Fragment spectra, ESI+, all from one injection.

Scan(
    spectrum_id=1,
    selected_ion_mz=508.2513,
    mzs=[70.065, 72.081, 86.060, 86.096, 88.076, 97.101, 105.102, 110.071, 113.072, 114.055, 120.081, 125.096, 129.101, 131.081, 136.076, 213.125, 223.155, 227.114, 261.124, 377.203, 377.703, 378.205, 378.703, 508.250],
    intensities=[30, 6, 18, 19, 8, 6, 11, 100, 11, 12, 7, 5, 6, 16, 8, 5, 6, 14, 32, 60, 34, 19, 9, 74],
    label=["C4H8N+", "C4H10N+", "C4H8NO+", "C5H12N+", "C4H10NO+", "C7H13+", "C4H13N2O+", "C5H8N3+", "C5H9N2O+", "C5H8NO2+", "C8H10N+", "C8H13O+", "", "C5H11N2O2+", "C8H10NO+", "", "", "C9H15N4O3+", "C14H17N2O3+", "C15H29N4O7+", "", "", "", "C22H34N7O7+ precursor"]
)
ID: Ion C22H34N7O7+, likely [M+H]+ of C22H33N7O7; structure open. This scan alone may not settle the call. Estimated probability 0.81. RT 1.7 min.
Possible structures for C22H33N7O7 [M+H]+ (probability): CCC(C)C(NC(=O)CNC(=O)C1CCC(=O)N1)C(=O)NC(Cc1cnc[nH]1)C(=O)NC(C)C(=O)O (in silico), p=0.17; none of these, p=0.83

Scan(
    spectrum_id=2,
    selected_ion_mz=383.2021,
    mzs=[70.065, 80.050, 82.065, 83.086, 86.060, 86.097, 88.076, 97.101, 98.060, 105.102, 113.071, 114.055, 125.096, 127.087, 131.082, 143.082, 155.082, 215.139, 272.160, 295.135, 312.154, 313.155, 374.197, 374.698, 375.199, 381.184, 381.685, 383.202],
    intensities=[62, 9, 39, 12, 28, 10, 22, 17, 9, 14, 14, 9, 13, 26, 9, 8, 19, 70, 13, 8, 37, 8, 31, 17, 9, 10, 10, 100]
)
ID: Small ions: 155.082 C7H11N2O2+, 143.082 C6H11N2O2+, 131.082 C5H11N2O2+, 114.055 C5H8NO2+, 113.071 C5H9N2O+, 105.102 C4H13N2O+, 98.060 C5H8NO+, 97.101 C7H13+, 88.076 C4H10NO+, 86.097 C5H12N+, 86.060 C4H8NO+, 83.086 C6H11+, 82.065 C5H8N+, 80.050 C5H6N+, 70.065 C4H8N+. RT 1.7 min.

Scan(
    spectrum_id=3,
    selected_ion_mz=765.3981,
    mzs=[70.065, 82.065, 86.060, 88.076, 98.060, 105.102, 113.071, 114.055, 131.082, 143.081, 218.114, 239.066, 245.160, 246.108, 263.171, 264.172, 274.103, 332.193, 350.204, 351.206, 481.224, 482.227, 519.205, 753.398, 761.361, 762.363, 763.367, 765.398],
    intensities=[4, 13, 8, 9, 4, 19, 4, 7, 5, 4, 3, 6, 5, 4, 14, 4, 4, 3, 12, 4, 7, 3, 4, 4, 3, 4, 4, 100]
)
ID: Small ions: 143.081 C6H11N2O2+, 131.082 C5H11N2O2+, 114.055 C5H8NO2+, 113.071 C5H9N2O+, 105.102 C4H13N2O+, 98.060 C5H8NO+, 88.076 C4H10NO+, 86.060 C4H8NO+, 82.065 C5H8N+, 70.065 C4H8N+. RT 1.7 min.

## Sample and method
Source: Burkholderia cenocepacia
Acquired on: impact II
Preparation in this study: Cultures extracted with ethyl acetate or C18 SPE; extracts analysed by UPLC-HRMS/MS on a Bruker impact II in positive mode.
Method: positive mode, impact II
Strain: J2315
Extract: C18 SPE
Medium: M9 minimal medium
Project: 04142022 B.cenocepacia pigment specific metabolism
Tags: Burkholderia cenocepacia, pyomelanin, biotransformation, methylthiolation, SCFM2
